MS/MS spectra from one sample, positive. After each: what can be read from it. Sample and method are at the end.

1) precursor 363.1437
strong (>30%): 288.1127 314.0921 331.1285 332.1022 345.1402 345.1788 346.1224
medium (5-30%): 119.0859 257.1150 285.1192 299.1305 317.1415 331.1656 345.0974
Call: Precursor loses CH5N to 332.1022, C2H5NO2 to 288.1127. Low-mass fragments fit 119.0859 C9H11+. RT 4.2 min.

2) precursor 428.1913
strong (>30%): 155.0338 [C7H7O4+] 375.1443 [C20H23O7+] 393.1168 393.1551 [C20H25O8+] 411.1201 428.1972
medium (5-30%): 99.0445 [C5H7O2+] 173.0449 [C7H9O5+] 329.1382 [C19H21O5+] 347.1164 347.1480 365.1204 365.1635 411.1695
Call: Likely formula C20H26O9 ([M+NH4]+, ion C20H30NO9+). RT 3.7 min.

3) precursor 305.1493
strong (>30%): 305.1487 [precursor]
medium (5-30%): 273.1238 [C15H17N2O3+] 287.1023 287.1383 [C16H19N2O3+]
weak (<5%): 199.1109 [C14H15O+] 229.1344 [C14H17N2O+] 231.1167 245.0917 [C13H13N2O3+] 245.1318 259.1068 259.1463 273.0881 275.1384 [C15H19N2O3+] 288.1145
Call: Best ion formula, uncertain: C16H21N2O4+. RT 4.1 min.

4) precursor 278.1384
strong (>30%): 246.1121 [C14H16NO3+] 278.1389 [precursor]
medium (5-30%): 218.1162 228.1017 [C14H14NO2+] 232.1320 260.1286 [C15H18NO3+]
weak (<5%): 185.0831 200.1073 204.1006 214.1221 218.0793 232.0954 260.0970 260.1643
Call: Likely formula C15H19NO4 ([M+H]+, ion C15H20NO4+). RT 4.2 min.

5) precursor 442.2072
strong (>30%): 361.1281 [C19H21O7+] 379.1371 389.1213 389.1599 [C21H25O7+] 407.1266 407.1734 425.1400
medium (5-30%): 273.1122 315.1228 [C18H19O5+] 333.1334 [C18H21O6+] 343.1172 [C19H19O6+] 343.1534 [C20H23O5+] 361.1648 [C20H25O6+] 371.1493 [C21H23O6+]
Call: Likely formula C21H28O9 ([M+NH4]+, ion C21H32NO9+). RT 4.2 min.

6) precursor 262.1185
strong (>30%): 217.0973 [C12H13N2O2+] 262.1179 [precursor]
medium (5-30%): 86.0969 [C5H12N+] 149.0345 [C7H5N2O2+] 202.0612 [C10H8N3O2+] 202.0866 [C12H12NO2+] 220.0719 [C10H10N3O3+] 234.1249 244.0984 244.1319 244.9570
weak (<5%): 139.0751 [C8H11O2+] 212.1643 219.9622
Call: Likely Imazapyr, CC(C)C1(C)NC(c2ncccc2C(=O)O)=NC1=O (C13H15N3O3, [M+H]+). Class: Carboxylic acids and derivatives. RT 4.0 min.
Chance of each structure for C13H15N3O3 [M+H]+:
- Imazapyr, CC(C)C1(C)NC(c2ncccc2C(=O)O)=NC1=O: 0.79
- other: 0.21

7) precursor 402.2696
strong (>30%): 89.0602 [C4H9O2+] 103.0757 [C5H11O2+] 133.0859 367.1410
medium (5-30%): 147.1015 [C7H15O3+] 177.1128 [C8H17O4+] 261.1143 321.1354 339.1456 349.1303 349.1663 367.1776 385.1498 385.2425 [C17H37O9+]
Call: [M+NH4]+ of C17H36O9; a weak lead is COCCOCCOCCOCCOCCOCCOCCOCCO or something close to it. RT 4.2 min.
Chance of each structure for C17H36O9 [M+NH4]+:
- COCCOCCOCCOCCOCCOCCOCCOCCO: 0.35
- other: 0.65

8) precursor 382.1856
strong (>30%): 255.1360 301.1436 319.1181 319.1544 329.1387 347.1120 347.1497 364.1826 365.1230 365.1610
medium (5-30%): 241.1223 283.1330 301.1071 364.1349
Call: Precursor loses H2O + NH3 to 347.1497. RT 4.0 min.

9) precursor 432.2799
strong (>30%): 89.0603 [C4H9O2+ (*CCOCCO)] 133.0860
medium (5-30%): 87.0447 [C4H7O2+] 177.1122 [C8H17O4+ (*CCOCCOCCOCCO)] 415.2537 [C18H39O10+]
weak (<5%): 107.0707 131.0704 221.1378 283.1750 327.2011 371.2283 379.1357 397.1534 414.1615
Call: Likely Nonaethylene glycol, OCCOCCOCCOCCOCCOCCOCCOCCOCCO (C18H38O10, [M+NH4]+). Class: Organooxygen compounds. RT 3.7 min.
Chance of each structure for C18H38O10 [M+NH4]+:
- Nonaethylene glycol, OCCOCCOCCOCCOCCOCCOCCOCCOCCO: 0.88
- other: 0.12

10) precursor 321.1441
strong (>30%): 321.1439 [precursor]
medium (5-30%): 88.0761 [C4H10NO+] 257.0921 [C14H13N2O3+] 257.1193 261.0873 [C13H13N2O4+] 261.1208 271.1082 [C15H15N2O3+] 275.1023 [C14H15N2O4+] 275.1348 277.0967 289.1188 [C15H17N2O4+] 289.1551 303.1320 303.1689
Call: Likely formula C16H20N2O5 ([M+H]+, ion C16H21N2O5+). RT 4.1 min.
Chance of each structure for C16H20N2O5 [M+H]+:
- COCCNC(=O)c1onc(-c2ccc(OC)cc2)c1C(C)O: 0.13
- other: 0.87

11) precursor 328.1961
strong (>30%): 117.0549 [C5H9O3+]
medium (5-30%): 89.0602 [C4H9O2+] 103.0394 [C4H7O3+] 103.0758 [C5H11O2+] 133.0860 161.0810 [C7H13O4+] 311.1724
weak (<5%): 87.0446 177.1122 [C8H17O4+] 247.1333 275.1280 293.1025 293.1387 311.1167
Call: [M+NH4]+ of C13H26O8; a weak lead is COC(=O)COCCOCCOCCOCCOCCO or something close to it. RT 3.7 min.
Chance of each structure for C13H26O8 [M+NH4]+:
- COC(=O)COCCOCCOCCOCCOCCO: 0.24
- other: 0.76

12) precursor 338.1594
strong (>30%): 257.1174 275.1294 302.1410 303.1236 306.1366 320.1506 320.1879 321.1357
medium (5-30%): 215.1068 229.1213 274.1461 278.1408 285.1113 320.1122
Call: Precursor loses H2O + NH3 to 303.1236. RT 4.2 min.

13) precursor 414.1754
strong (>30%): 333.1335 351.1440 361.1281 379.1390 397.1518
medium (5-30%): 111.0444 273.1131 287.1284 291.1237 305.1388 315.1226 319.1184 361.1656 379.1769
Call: Precursor loses H2O + NH3 to 379.1390. Low-mass fragments fit 111.0444 C6H7O2+. RT 3.8 min.

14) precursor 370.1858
strong (>30%): 141.0658 335.1124 335.1495 [C18H23O6+] 353.1229 353.1601 [C18H25O7+] 370.1868 [precursor]
medium (5-30%): 271.1332 [C17H19O3+] 275.1278 [C16H19O4+] 289.1074 [C16H17O5+] 289.1434 [C17H21O4+] 307.1175 [C16H19O6+] 307.1545 [C17H23O5+] 317.1384 [C18H21O5+] 352.1781
Call: Likely formula C18H24O7 ([M+NH4]+, ion C18H28NO7+). RT 4.0 min.

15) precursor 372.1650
strong (>30%): 89.0603 [C4H9O2+] 117.0549 [C5H9O3+] 337.1282 [C17H21O7+]
medium (5-30%): 103.0758 [C5H11O2+] 133.0860 161.0811 [C7H13O4+] 273.1465 291.1230 [C16H19O5+] 301.1436 309.1330 [C16H21O6+] 319.1176 [C17H19O6+] 319.1547 337.1647 355.1377
Call: Likely formula C17H22O8 ([M+NH4]+, ion C17H26NO8+). RT 4.1 min.

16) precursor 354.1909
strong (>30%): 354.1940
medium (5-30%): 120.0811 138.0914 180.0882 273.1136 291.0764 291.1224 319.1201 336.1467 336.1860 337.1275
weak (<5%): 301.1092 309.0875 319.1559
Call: Low-mass fragments fit 138.0914 C8H12NO+, 120.0811 C8H10N+. Commonly read as 120.0811 (phenylalanine immonium), though other structures fit. RT 3.8 min.

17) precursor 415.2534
strong (>30%): 89.0603 [C4H9O2+ (*CCOCCO)] 133.0861
medium (5-30%): 87.0447 [C4H7O2+] 177.1126 [C8H17O4+ (*CCOCCOCCOCCO)] 334.1354 362.1273 380.1372 398.1495
weak (<5%): 135.0806 316.1254 352.1437 362.1673 380.1773 397.1443
Call: Likely Nonaethylene glycol, OCCOCCOCCOCCOCCOCCOCCOCCOCCO (C18H38O10, [M+H]+). Class: Organooxygen compounds. RT 3.8 min.
Chance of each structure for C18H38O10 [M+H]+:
- Nonaethylene glycol, OCCOCCOCCOCCOCCOCCOCCOCCOCCO: 0.85
- other: 0.15

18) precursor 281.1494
strong (>30%): 231.1130 [C13H15N2O2+] 281.1498 [precursor]
medium (5-30%): 87.0445 [C4H7O2+] 151.0755 [C9H11O2+] 157.1011 [C12H13+] 161.0961 175.1116 [C12H15O+] 179.0819 [C9H11N2O2+] 217.1212 245.1144 249.1235 [C13H17N2O3+] 263.1020 263.1380 264.1224 [C14H18NO4+]
Call: Best ion formula, uncertain: C14H21N2O4+. RT 3.6 min.

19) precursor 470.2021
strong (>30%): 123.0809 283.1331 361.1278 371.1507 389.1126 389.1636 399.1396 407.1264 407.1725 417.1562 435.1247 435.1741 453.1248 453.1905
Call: No confident match or formula. RT 4.3 min.

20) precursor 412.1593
strong (>30%): 313.1434 331.1170 [C18H19O6+] 331.1547 349.1277 [C18H21O7+] 359.1116 359.1494 377.1222 [C19H21O8+] 377.1609 395.1340 [C19H23O9+] 395.1718 412.1550
medium (5-30%): 243.1015 [C15H15O3+] 341.1383 349.1651
Call: Likely formula C19H22O9 ([M+NH4]+, ion C19H26NO9+). RT 4.1 min.

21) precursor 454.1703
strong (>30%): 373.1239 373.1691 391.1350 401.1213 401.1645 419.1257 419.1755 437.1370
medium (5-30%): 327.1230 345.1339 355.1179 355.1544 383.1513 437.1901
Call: Best ion formula, uncertain: C21H28NO10+. This scan alone may not settle the call. RT 4.2 min.

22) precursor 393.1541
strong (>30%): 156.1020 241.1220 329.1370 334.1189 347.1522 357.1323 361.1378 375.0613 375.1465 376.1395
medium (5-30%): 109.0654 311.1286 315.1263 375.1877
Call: Low-mass fragments fit 156.1020 C8H14NO2+. RT 4.1 min.

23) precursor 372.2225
strong (>30%): 89.0602 [C4H9O2+] 117.0549 [C5H9O3+]
medium (5-30%): 103.0393 [C4H7O3+] 103.0757 [C5H11O2+] 133.0860 161.0811 [C7H13O4+] 291.1239 309.1328 319.1189 319.1555 337.1295 337.1660 355.1400 355.1978
Call: [M+NH4]+ of C15H30O9; a weak lead is COC(=O)COCCOCCOCCOCCOCCOCCO or something close to it. Class: Carboxylic acids and derivatives. RT 4.0 min.
Chance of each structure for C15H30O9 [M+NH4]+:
- COC(=O)COCCOCCOCCOCCOCCOCCO: 0.17
- O=C(O)CCOCCOCCOCCOCCOCCOCCO: 0.04
- other: 0.79

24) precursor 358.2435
strong (>30%): 89.0602 [C4H9O2+] 103.0758 [C5H11O2+] 133.0860 147.1015 [C7H15O3+] 341.2167 [C15H33O8+]
medium (5-30%): 177.1124 [C8H17O4+] 259.1328 277.1076 277.1436 295.1175 305.1386 323.1124 323.1490 341.1218
Call: [M+NH4]+ of C15H32O8; a weak lead is COCCOCCOCCOCCOCCOCCOCCO or something close to it. Class: Organooxygen compounds. RT 3.9 min.
Chance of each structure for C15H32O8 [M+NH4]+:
- COCCOCCOCCOCCOCCOCCOCCO: 0.40
- other: 0.60

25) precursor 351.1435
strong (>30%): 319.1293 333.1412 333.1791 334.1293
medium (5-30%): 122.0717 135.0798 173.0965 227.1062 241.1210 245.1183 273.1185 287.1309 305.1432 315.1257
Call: Low-mass fragments fit 122.0717 C6H8N3+. RT 3.9 min.

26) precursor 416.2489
strong (>30%): 89.0602 [C4H9O2+] 117.0549 [C5H9O3+]
medium (5-30%): 103.0394 [C4H7O3+] 103.0757 [C5H11O2+] 133.0860 161.0809 [C7H13O4+] 335.1493 353.1228 363.1438 381.1165 381.1547 399.2224 [C17H35O10+]
weak (<5%): 317.1382 335.1122
Call: [M+NH4]+ of C17H34O10; a weak lead is COC(=O)COCCOCCOCCOCCOCCOCCOCCO or something close to it. Class: Carboxylic acids and derivatives. RT 4.3 min.
Chance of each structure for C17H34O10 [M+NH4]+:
- COC(=O)COCCOCCOCCOCCOCCOCCOCCO: 0.38
- other: 0.62

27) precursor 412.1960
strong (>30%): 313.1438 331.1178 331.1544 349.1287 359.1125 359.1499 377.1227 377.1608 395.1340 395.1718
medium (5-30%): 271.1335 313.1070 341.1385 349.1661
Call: No confident match or formula. RT 4.0 min.

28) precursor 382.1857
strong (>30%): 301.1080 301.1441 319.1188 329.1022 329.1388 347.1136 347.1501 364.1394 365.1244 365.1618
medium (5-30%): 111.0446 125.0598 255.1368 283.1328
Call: Precursor loses H2O + NH3 to 347.1501. Low-mass fragments fit 125.0598 C7H9O2+, 111.0446 C6H7O2+. RT 3.6 min.

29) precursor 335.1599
strong (>30%): 303.1337 [C16H19N2O4+] 335.1592 [precursor]
medium (5-30%): 229.0988 230.1030 275.1358 317.1091 317.1470
weak (<5%): 125.0600 [C7H9O2+] 173.0958 243.1118 271.1061 271.1341 289.1508 299.1303
Call: Best ion formula, uncertain: C17H23N2O5+. RT 4.0 min.

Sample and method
Source given for the study: environmental samples
MS platform: Q Exactive
Preparation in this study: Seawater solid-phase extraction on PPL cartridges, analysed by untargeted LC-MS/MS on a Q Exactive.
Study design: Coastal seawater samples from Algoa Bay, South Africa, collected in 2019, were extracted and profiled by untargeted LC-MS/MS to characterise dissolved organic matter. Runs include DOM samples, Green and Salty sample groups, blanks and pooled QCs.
Material: coastal sea water DOM
Extract: PPL solid-phase extraction
Project: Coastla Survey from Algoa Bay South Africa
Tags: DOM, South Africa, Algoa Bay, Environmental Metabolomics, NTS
